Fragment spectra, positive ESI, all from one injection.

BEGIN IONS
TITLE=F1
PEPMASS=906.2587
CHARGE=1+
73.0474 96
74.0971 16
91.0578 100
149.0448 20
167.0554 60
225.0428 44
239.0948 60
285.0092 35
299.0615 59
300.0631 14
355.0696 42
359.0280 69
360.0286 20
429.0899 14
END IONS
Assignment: Reads as siloxane background ion. It comes off at 5.5 min.

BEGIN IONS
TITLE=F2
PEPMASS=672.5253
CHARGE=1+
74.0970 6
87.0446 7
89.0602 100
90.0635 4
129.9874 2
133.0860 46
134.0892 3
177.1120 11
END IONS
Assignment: Likely CCCCCCCCCCCCCCOCCOCCOCCOCCOCCOCCOCCOCCOCCOCCO or a close isomer (C34H70O11, [M+NH4]+). It comes off at 5.5 min.
Ranked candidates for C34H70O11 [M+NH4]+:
CCCCCCCCCCCCCCOCCOCCOCCOCCOCCOCCOCCOCCOCCOCCO (0.74)
other (0.26)
Fragment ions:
87.0446: C4H7O2+
89.0602: C4H9O2+
133.0860: C6H13O3+
177.1120: C8H17O4+

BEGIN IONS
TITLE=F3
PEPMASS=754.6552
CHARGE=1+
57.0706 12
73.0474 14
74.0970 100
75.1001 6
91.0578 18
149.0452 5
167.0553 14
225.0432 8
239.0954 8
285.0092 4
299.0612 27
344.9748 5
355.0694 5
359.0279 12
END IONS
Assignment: Small ions: 149.0452 C5H9O5+, 74.0970 C4H12N+. It comes off at 5.5 min.

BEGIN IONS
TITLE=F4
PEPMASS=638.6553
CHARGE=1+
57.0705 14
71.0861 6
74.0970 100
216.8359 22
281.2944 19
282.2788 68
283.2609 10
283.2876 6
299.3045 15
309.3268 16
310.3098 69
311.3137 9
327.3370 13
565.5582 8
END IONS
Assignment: Small ions: 74.0970 C4H12N+, 71.0861 C5H11+. It comes off at 5.5 min.

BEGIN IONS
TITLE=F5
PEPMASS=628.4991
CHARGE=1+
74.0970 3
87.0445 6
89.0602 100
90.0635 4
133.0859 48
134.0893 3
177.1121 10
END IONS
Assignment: Tentatively CCCCCCCCCCCCCCOCCOCCOCCOCCOCCOCCOCCOCCOCCO or a related isomer (C32H66O10, [M+NH4]+). It comes off at 5.5 min.
Ranked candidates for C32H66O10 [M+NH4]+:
CCCCCCCCCCCCCCOCCOCCOCCOCCOCCOCCOCCOCCOCCO (0.65)
other (0.35)
Fragment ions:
87.0445: C4H7O2+
89.0602: C4H9O2+
133.0859: C6H13O3+
177.1121: C8H17O4+

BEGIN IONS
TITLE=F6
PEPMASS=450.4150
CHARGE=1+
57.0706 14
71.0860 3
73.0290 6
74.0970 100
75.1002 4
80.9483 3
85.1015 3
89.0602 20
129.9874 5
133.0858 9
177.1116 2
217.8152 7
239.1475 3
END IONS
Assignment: Tentative composition C25H56NO5+. It comes off at 5.5 min.
Fragment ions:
57.0706: C4H9+
73.0290: C3H5O2+

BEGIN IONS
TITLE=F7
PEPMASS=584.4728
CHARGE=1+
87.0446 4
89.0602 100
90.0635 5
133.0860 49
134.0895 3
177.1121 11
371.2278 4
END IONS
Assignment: Tentatively CCCCCCCCCCCCCCOCCOCCOCCOCCOCCOCCOCCOCCO or a related isomer (C30H62O9, [M+NH4]+). It comes off at 5.5 min.
Ranked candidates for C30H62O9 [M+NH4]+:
CCCCCCCCCCCCCCOCCOCCOCCOCCOCCOCCOCCOCCO (0.60)
other (0.40)
Fragment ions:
87.0446: C4H7O2+
89.0602: C4H9O2+
133.0860: C6H13O3+
177.1121: C8H17O4+

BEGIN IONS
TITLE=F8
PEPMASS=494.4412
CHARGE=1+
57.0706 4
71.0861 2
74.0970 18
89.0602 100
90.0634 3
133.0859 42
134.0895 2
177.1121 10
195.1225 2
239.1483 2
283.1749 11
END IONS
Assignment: Tentatively CCCCCCCCCCCCCCCCCOCCOCCOCCOCCOCCO or a related isomer (C27H56O6, [M+NH4]+). It comes off at 5.5 min.
Ranked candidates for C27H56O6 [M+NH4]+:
CCCCCCCCCCCCCCCCCOCCOCCOCCOCCOCCO (0.54)
other (0.46)
Fragment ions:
57.0706: C4H9+

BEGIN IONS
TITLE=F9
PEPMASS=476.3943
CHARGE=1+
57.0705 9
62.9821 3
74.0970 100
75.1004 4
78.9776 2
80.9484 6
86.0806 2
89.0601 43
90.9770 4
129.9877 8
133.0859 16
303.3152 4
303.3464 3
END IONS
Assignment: Small ions: 133.0859 C6H13O3+, 89.0601 C4H9O2+, 74.0970 C4H12N+. Ranked ion formulas (unconfirmed): C26H54NO6+ (score 0.85, explains 48%). It comes off at 5.5 min.

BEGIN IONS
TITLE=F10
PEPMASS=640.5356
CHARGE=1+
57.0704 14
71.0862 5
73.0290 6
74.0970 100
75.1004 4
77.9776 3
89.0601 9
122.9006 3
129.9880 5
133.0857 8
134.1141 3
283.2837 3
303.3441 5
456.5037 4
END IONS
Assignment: Tentative composition C34H74NO9+. The call may need more than this one scan. It comes off at 5.5 min.
Fragment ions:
57.0704: C4H9+
71.0862: C5H11+
73.0290: C3H5O2+

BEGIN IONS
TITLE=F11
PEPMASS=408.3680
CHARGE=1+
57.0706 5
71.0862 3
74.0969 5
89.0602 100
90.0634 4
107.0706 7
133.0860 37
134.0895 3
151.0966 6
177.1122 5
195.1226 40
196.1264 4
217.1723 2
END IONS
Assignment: Tentatively 2-[2-[2-(2-tetradecoxyethoxy)ethoxy]ethoxy]ethanol, CCCCCCCCCCCCCCOCCOCCOCCOCCO or a related isomer (C22H46O5, [M+NH4]+). It comes off at 5.6 min.
Ranked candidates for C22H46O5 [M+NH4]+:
2-[2-[2-(2-tetradecoxyethoxy)ethoxy]ethoxy]ethanol, CCCCCCCCCCCCCCOCCOCCOCCOCCO (0.64)
other (0.36)
Fragment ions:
57.0706: C4H9+
107.0706: C4H11O3+
151.0966: C6H15O4+
195.1226: C8H19O5+

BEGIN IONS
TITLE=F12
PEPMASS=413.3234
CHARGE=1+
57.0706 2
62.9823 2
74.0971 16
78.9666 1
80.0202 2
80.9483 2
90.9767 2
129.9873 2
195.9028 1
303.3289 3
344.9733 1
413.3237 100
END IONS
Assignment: Ion formula C22H46NaO5+; adduct and structure open. This ion alone may not settle the call. It comes off at 5.6 min.

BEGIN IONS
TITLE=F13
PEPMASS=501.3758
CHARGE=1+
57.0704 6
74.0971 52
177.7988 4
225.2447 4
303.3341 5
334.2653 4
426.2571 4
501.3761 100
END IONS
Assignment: Ion formula C26H54NaO7+; adduct and structure open. This ion alone may not settle the call. It comes off at 5.6 min.

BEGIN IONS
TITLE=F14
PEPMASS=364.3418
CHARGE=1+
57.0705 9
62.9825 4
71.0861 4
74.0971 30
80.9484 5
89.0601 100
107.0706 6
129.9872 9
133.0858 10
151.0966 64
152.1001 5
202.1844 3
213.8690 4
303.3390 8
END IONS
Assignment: Tentative composition C20H46NO4+. It comes off at 5.6 min.
Fragment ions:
57.0705: C4H9+
71.0861: C5H11+
107.0706: C4H11O3+
151.0966: C6H15O4+

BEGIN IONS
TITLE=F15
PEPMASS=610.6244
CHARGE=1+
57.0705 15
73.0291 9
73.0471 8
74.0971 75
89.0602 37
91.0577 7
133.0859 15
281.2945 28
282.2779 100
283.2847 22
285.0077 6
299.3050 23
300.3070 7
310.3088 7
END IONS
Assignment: Small ions: 133.0859 C6H13O3+, 89.0602 C4H9O2+. It comes off at 5.6 min.

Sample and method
Acquired on: Q Exactive HF
Study design: Non-targeted LC-MS/MS profiling of the soil metabolome from a forest, sampled. The runs are soil samples with blanks and pooled QC; no treatment groups are defined.
Run type: blank
Dataset: Tuebingen Forest Soil Meta-Metabolome
Repository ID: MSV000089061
